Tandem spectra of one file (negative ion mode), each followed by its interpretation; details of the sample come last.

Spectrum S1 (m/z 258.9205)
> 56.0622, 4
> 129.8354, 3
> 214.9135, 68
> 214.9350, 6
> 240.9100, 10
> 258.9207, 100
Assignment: Likely inorganic or metal-containing ion. tR 10.2 min.

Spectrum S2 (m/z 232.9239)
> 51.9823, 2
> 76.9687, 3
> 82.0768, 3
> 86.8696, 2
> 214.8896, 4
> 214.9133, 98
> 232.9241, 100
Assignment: Precursor loses H2O to 214.9133. Formula candidates: C8H3Cl2O2S- (score 0.09, explains 54%). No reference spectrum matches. tR 10.2 min.

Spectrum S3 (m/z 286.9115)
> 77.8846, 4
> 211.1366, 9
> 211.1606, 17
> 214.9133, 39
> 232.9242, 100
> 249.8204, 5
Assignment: Likely inorganic or metal-containing ion. tR 10.2 min.

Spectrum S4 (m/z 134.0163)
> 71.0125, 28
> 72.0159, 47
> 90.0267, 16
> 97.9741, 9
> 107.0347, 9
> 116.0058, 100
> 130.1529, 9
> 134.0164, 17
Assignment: Precursor loses H2O to 116.0058, CO2 to 90.0267. Formula: undetermined. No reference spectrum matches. tR 13.0 min.

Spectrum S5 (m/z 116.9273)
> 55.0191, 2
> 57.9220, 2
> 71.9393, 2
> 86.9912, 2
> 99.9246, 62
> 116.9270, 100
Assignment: Likely inorganic or metal-containing ion. tR 13.5 min.

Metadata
Organism: Homo sapiens
Mass spectrometer: Thermo Q Exactive HF hybrid Orbitrap
Material: cultured PDAC cells
Treatment: vehicle (PBS)
Sample: chromatography: HILIC; WatersTM CSH-C18 (2.1 x100 mm, 1.7 μm)
Title: Targeting Pancreatic Cancer Metabolic Dependencies through Glutamine Antagonism (Lipidomics-human)
